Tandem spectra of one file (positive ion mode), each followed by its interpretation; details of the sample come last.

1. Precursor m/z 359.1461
81.0698 4 C6H9+
95.0854 3
177.0880 88 C9H14NaO2+
178.0921 3
207.0985 43 C10H16NaO3+
253.1398 3
283.1505 7
359.1457 100 C18H24NaO6+ (precursor)
Annotation: Ion C18H24NaO6+, likely [M+Na]+ of C18H24O6; structure open. Estimated probability 0.78. It comes off at 282 s.

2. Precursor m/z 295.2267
55.0545 10 C4H7+
59.0493 13 C3H7O+
67.0542 22 C5H7+
69.0699 16 C5H9+
71.0854 15 C5H11+
79.0541 12 C6H7+
81.0698 35 C6H9+
83.0854 20 C6H11+
93.0697 23 C7H9+
95.0854 38 C7H11+
97.0647 10 C6H9O+
97.1010 10 C7H13+
99.0803 16 C6H11O+
105.0697 12 C8H9+
107.0854 23 C8H11+
109.0647 13 C7H9O+
109.1011 26 C8H13+
111.0803 21 C7H11O+
119.0854 15 C9H11+
121.1010 26 C9H13+
133.1010 15 C10H13+
135.1166 19 C10H15+
137.0594 12 C8H9O2+
147.1166 15 C11H15+
149.1323 15 C11H17+
151.1114 14 C10H15O+
161.1321 9 C12H17+
163.1116 10 C11H15O+
165.1271 10 C11H17O+
191.1064 100
241.1949 9 C18H25+
250.2524 26
259.2055 15 C18H27O+
276.2032 12
277.2158 77 C18H29O2+
295.2293 34 C18H31O3+ (precursor)
Annotation: Ion C18H31O3+, likely [M+H]+ of C18H30O3; structure open. Estimated probability 0.84. It comes off at 293 s.

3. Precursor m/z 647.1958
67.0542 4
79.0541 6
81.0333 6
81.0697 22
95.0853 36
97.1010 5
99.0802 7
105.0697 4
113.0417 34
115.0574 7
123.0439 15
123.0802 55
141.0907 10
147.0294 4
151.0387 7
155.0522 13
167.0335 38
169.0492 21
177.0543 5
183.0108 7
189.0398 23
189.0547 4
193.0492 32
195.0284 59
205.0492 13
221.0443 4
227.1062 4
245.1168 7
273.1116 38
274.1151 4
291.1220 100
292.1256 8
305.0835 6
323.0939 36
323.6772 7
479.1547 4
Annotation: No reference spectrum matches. No formula scored well. Small ions: 169.0492 C8H9O4+, 141.0907 C8H13O2+, 123.0802 C8H11O+, 123.0439 C7H7O2+, 99.0802 C6H11O+, 97.1010 C7H13+, 95.0853 C7H11+, 81.0697 C6H9+, 81.0333 C5H5O+, 79.0541 C6H7+. It comes off at 343 s.

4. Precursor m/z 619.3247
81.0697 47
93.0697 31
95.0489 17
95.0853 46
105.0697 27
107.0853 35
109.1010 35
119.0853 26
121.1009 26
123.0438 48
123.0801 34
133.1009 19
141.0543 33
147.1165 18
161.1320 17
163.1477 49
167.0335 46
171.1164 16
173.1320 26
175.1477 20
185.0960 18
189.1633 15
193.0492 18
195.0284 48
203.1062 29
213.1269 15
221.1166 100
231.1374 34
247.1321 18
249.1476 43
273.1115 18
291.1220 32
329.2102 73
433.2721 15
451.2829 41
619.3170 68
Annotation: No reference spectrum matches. Formula candidates: C37H47O8+, score 0.66. Top candidate: [M+H]+ of C37H46O8. Under C37H47O8+: peaks explained: 451.2829 C29H39O4+, 433.2721 C29H37O3+, 329.2102 C21H29O3+, 291.1220 C16H19O5+, 273.1115 C16H17O4+, 249.1476 C15H21O3+, 247.1321 C15H19O3+, 231.1374 C15H19O2+, 221.1166 C13H17O3+, 213.1269 C15H17O+, 203.1062 C13H15O2+, 195.0284 C9H7O5+, 193.0492 C10H9O4+, 189.1633 C14H21+, 185.0960 C13H13O+, 175.1477 C13H19+, 173.1320 C13H17+, 171.1164 C13H15+, 167.0335 C8H7O4+, 163.1477 C12H19+, 161.1320 C12H17+, 147.1165 C11H15+, 141.0543 C7H9O3+, 133.1009 C10H13+, 123.0801 C8H11O+, 123.0438 C7H7O2+, 121.1009 C9H13+, 119.0853 C9H11+, 109.1010 C8H13+, 107.0853 C8H11+, 105.0697 C8H9+, 95.0853 C7H11+, 95.0489 C6H7O+, 93.0697 C7H9+, 81.0697 C6H9+. It comes off at 340 s.

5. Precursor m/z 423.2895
55.0545 16 C4H7+
69.0699 45 C5H9+
81.0698 30 C6H9+
83.0854 21 C6H11+
85.0646 16 C5H9O+
93.0697 19 C7H9+
95.0854 34 C7H11+
97.0646 29 C6H9O+
97.1010 15 C7H13+
99.0803 30 C6H11O+
107.0854 27 C8H11+
109.1010 14 C8H13+
111.0803 17 C7H11O+
111.1166 78 C8H15+
113.0958 12 C7H13O+
121.1010 51 C9H13+
123.1166 42 C9H15+
135.1167 12 C10H15+
139.1115 54 C9H15O+
141.1272 20 C9H17O+
157.1220 31 C9H17O2+
163.1478 14 C12H19+
171.0801 18 C12H11O+
173.0959 58 C12H13O+
199.1113 15 C14H15O+
225.1273 17 C16H17O+
237.1272 13 C17H17O+
263.1426 21 C19H19O+
265.1583 82 C19H21O+
266.1631 16
267.1738 51 C19H23O+
305.1892 13 C22H25O+
319.2042 36 C23H27O+
387.2576 15
405.2779 38 C28H37O2+
423.2884 100 C28H39O3+ (precursor)
Annotation: Tentative composition C28H39O3+. Estimated probability 0.52. It comes off at 307 s.

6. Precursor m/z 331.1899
69.0698 15 C5H9+
74.0235 14
81.0698 24 C6H9+
85.1010 18 C6H13+
93.0697 17 C7H9+
95.0490 32 C6H7O+
95.0854 31 C7H11+
107.0853 23 C8H11+
109.0646 60 C7H9O+
109.1010 58 C8H13+
113.0958 22 C7H13O+
121.1010 31 C9H13+
123.0438 34 C7H7O2+
133.1010 26 C10H13+
135.1166 22 C10H15+
141.0544 33 C7H9O3+
145.1010 15 C11H13+
147.1165 13 C11H15+
149.1322 15 C11H17+
173.1321 22 C13H17+
191.1427 19 C13H19O+
191.1791 20 C14H23+
221.1165 31 C13H17O3+
231.1375 17 C15H19O2+
249.1473 17 C15H21O3+
255.1372 12 C17H19O2+
266.2474 100
267.2510 28
273.1480 19 C17H21O3+
284.2578 77
285.2611 22
295.2047 17
312.2527 26
313.1788 17 C20H25O3+
313.2155 29
331.1884 81 C20H27O4+ (precursor)
Annotation: Composition C20H27O4+; not identified further. Estimated probability 0.95. It comes off at 298 s.

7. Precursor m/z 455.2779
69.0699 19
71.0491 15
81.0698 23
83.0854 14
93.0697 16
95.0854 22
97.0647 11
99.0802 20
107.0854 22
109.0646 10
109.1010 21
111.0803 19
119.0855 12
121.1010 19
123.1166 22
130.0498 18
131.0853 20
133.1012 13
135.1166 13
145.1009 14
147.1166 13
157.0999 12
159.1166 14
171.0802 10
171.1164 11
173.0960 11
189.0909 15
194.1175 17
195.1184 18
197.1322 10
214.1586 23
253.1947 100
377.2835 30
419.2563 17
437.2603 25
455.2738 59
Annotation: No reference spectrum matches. Formula candidates: C28H39O5+, score 0.83. Under C28H39O5+: assigned ions: 419.2563 C28H35O3+, 377.2835 C27H37O+, 253.1947 C19H25+, 197.1322 C15H17+, 189.0909 C12H13O2+, 173.0960 C12H13O+, 171.1164 C13H15+, 171.0802 C12H11O+, 159.1166 C12H15+, 157.0999 C12H13+, 147.1166 C11H15+, 145.1009 C11H13+, 135.1166 C10H15+, 133.1012 C10H13+, 131.0853 C10H11+, 123.1166 C9H15+, 121.1010 C9H13+, 119.0855 C9H11+, 111.0803 C7H11O+, 109.1010 C8H13+, 109.0646 C7H9O+, 107.0854 C8H11+, 99.0802 C6H11O+, 97.0647 C6H9O+, 95.0854 C7H11+, 93.0697 C7H9+, 83.0854 C6H11+, 81.0698 C6H9+, 71.0491 C4H7O+, 69.0699 C5H9+. Mass differences fit 2 H2O to 419.2563. It comes off at 335 s.

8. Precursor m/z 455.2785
69.0698 26 C5H9+
71.0491 29 C4H7O+
71.0854 17 C5H11+
81.0698 24 C6H9+
83.0854 17 C6H11+
93.0698 15 C7H9+
95.0853 26 C7H11+
99.0803 20 C6H11O+
107.0490 10 C7H7O+
107.0853 32 C8H11+
109.1010 22 C8H13+
119.0854 15 C9H11+
121.0282 12 C7H5O2+
121.1010 22 C9H13+
123.1165 20 C9H15+
133.1009 12 C10H13+
135.1166 18 C10H15+
139.1114 11 C9H15O+
145.1010 13 C11H13+
147.1164 16 C11H15+
161.1322 16 C12H17+
173.0957 11 C12H13O+
187.0749 11 C12H11O2+
189.0905 16 C12H13O2+
211.1118 10 C15H15O+
213.1270 14 C15H17O+
229.1216 22 C15H17O2+
265.1580 16 C19H21O+
275.1432 13
282.2785 100
283.2818 32
293.1540 16 C20H21O2+
361.2147 10 C25H29O2+
419.2556 17
437.2668 33 C28H37O4+
455.2795 98 C28H39O5+ (precursor)
Annotation: Composition C28H39O5+; not identified further. Estimated probability 1.00. It comes off at 364 s.

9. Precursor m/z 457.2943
69.0699 15 C5H9+
71.0491 14 C4H7O+
81.0698 23 C6H9+
83.0854 12 C6H11+
93.0697 11 C7H9+
95.0854 26 C7H11+
97.0646 13 C6H9O+
99.0803 19 C6H11O+
107.0853 16 C8H11+
109.0648 9 C7H9O+
109.1010 13 C8H13+
111.0803 14 C7H11O+
111.1166 9 C8H15+
121.1010 21 C9H13+
123.0802 22 C8H11O+
123.1166 15 C9H15+
127.0387 100 C6H7O3+
139.1116 14 C9H15O+
153.0545 12 C8H9O3+
163.1479 8 C12H19+
173.0959 25 C12H13O+
189.0908 9 C12H13O2+
221.1324 9 C17H17+
223.1476 13 C17H19+
235.1112 10 C17H15O+
237.1270 12 C17H17O+
239.1429 16 C17H19O+
263.1429 12
265.1581 18 C19H21O+
267.1718 10
281.1535 11 C19H21O2+
283.1696 11 C19H23O2+
285.1855 13
403.2620 13 C28H35O2+
421.2730 18 C28H37O3+
439.2766 17
Annotation: Tentative composition C28H41O5+. Estimated probability 0.62. It comes off at 282 s.

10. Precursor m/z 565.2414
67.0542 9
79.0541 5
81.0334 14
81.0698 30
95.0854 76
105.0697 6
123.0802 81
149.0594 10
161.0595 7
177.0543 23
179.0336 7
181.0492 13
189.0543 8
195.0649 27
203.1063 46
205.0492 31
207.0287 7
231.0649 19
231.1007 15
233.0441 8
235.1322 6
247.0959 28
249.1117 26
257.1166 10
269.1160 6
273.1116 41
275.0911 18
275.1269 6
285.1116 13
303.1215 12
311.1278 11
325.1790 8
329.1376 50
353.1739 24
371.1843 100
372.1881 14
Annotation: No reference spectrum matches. Formula candidates: C32H37O9+, score 0.67; C24H41N2O11S+, score 0.09. Under C32H37O9+: fragments: 371.1843 C22H27O5+, 353.1739 C22H25O4+, 329.1376 C19H21O5+, 325.1790 C21H25O3+, 311.1278 C19H19O4+, 303.1215 C17H19O5+, 285.1116 C17H17O4+, 275.1269 C16H19O4+, 275.0911 C15H15O5+, 273.1116 C16H17O4+, 269.1160 C17H17O3+, 257.1166 C16H17O3+, 249.1117 C14H17O4+, 247.0959 C14H15O4+, 235.1322 C14H19O3+, 233.0441 C12H9O5+, 231.1007 C14H15O3+, 231.0649 C13H11O4+, 207.0287 C10H7O5+, 205.0492 C11H9O4+, 203.1063 C13H15O2+, 195.0649 C10H11O4+, 189.0543 C11H9O3+, 181.0492 C9H9O4+, 179.0336 C9H7O4+, 177.0543 C10H9O3+, 161.0595 C10H9O2+, 149.0594 C9H9O2+, 123.0802 C8H11O+, 105.0697 C8H9+, 95.0854 C7H11+, 81.0698 C6H9+, 81.0334 C5H5O+, 79.0541 C6H7+, 67.0542 C5H7+. It comes off at 358 s.

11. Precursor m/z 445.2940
67.0543 6 C5H7+
69.0699 7 C5H9+
71.0491 8 C4H7O+
71.0854 4
81.0697 11 C6H9+
83.0854 5 C6H11+
85.0646 13 C5H9O+
93.0697 5 C7H9+
95.0489 6 C6H7O+
95.0853 10 C7H11+
107.0854 8 C8H11+
109.1010 6 C8H13+
113.0594 13 C6H9O2+
119.0853 6 C9H11+
121.1010 4
123.0801 4
123.1166 4 C9H15+
133.1009 5 C10H13+
145.1008 4 C11H13+
147.1165 7 C11H15+
161.1322 5 C12H17+
173.0962 4 C12H13O+
175.1118 4 C12H15O+
177.0885 7
267.1740 11 C19H23O+
285.1843 100 C19H25O2+
286.1877 12
313.2163 7 C21H29O2+
369.2415 19 C24H33O3+
391.2609 6
409.2719 36 C27H37O3+
410.2744 8
426.3108 4
427.2814 45
428.2860 8
445.2942 28 C27H41O5+ (precursor)
Annotation: Ion C27H41O5+, likely [M+H]+ of C27H40O5; structure open. Estimated probability 0.81. It comes off at 352 s.

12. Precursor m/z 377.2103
81.0697 15 C6H9+
86.0599 66
95.0854 18 C7H11+
103.0864 100
107.0853 12 C8H11+
109.0645 19 C7H9O+
109.1009 10 C8H13+
121.0647 11 C8H9O+
121.1008 12 C9H13+
135.1166 21 C10H15+
137.0595 10 C8H9O2+
151.0959 11
223.1476 10 C17H19+
239.1430 13 C17H19O+
247.1473 16 C19H19+
255.1374 15 C17H19O2+
259.1477 22 C20H19+
261.1631 14 C20H21+
265.1581 14 C19H21O+
279.1738 91 C20H23O+
280.1771 12
289.1584 14 C21H21O+
298.1707 11 C23H22+•
301.1579 11 C22H21O+
303.2100 11 C23H27+
313.1482 14
313.1941 34 C24H25+
315.1722 12
317.1870 20
319.1683 13 C22H23O2+
331.1581 20
331.2047 92 C24H27O+
332.2075 15
341.1888 28 C25H25O+
359.2000 44 C25H27O2+
377.2082 45 C25H29O3+ (precursor)
Annotation: Ion C25H29O3+, likely [M+H]+ of C25H28O3; structure open. Estimated probability 0.75. It comes off at 348 s.

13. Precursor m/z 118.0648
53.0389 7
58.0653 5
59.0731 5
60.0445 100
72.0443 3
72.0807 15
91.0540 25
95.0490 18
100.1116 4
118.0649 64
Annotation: Tentative composition C8H8N+. It comes off at 360 s.

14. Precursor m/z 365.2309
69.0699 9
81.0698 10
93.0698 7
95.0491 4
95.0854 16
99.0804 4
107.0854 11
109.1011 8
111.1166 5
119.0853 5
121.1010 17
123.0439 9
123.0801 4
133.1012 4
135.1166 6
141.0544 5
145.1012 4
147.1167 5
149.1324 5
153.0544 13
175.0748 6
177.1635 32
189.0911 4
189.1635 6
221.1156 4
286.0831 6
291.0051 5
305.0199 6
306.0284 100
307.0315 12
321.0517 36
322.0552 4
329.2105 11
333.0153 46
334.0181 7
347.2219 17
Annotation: Tentative composition C21H33O5+. Some main peaks are unassigned, so the spectrum may be mixed. It comes off at 314 s.

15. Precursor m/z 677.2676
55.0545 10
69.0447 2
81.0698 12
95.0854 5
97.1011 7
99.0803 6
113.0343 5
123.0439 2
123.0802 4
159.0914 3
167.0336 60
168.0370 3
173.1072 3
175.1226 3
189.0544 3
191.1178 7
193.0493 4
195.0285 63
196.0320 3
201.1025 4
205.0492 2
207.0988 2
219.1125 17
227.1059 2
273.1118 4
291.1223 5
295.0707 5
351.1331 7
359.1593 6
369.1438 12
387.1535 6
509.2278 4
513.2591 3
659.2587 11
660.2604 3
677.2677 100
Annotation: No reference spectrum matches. Formula candidates: C36H41N2O11+, score 0.10. Mass differences fit H2O to 659.2587. Small ions: 123.0802 C8H11O+, 113.0343 C4H5N2O2+, 99.0803 C6H11O+, 97.1011 C7H13+, 95.0854 C7H11+, 81.0698 C6H9+, 55.0545 C4H7+. It comes off at 277 s.

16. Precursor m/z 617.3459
163.0722 5 C6H7N6+
165.0880 66 C6H9N6+
177.0880 72 C7H9N6+
195.0986 100 C7H11N6O+
196.1019 4
207.0985 79 C8H11N6O+
208.1017 4
239.1250 5 C9H15N6O2+
241.1403 3
253.1405 7 C10H17N6O2+
269.1354 5 C10H17N6O3+
271.1509 9 C10H19N6O3+
283.1508 47 C11H19N6O3+
289.1613 7 C10H21N6O4+
301.1612 13 C11H21N6O4+
359.2029 4
377.2130 8 C14H29N6O6+
399.1902 3
Annotation: Tentative composition C23H45N12O8+. Estimated probability 0.60. It comes off at 283 s.
Ranked candidates for C23H44N12O8 [M+H]+: COCN(COC)c1nc(NCNc2nc(N(COC)COC)nc(N(COC)COC)n2)nc(N(COC)COC)n1 (0.21) | other (0.79)

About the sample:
Organism or sample type: Alternaria
Instrument: Q Exactive
Method: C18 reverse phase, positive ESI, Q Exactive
Time: 3 weeks
Extract: ethyl acetate
Material: fungal culture extract
Dataset: Chemical and Genetic Fungal Diversity
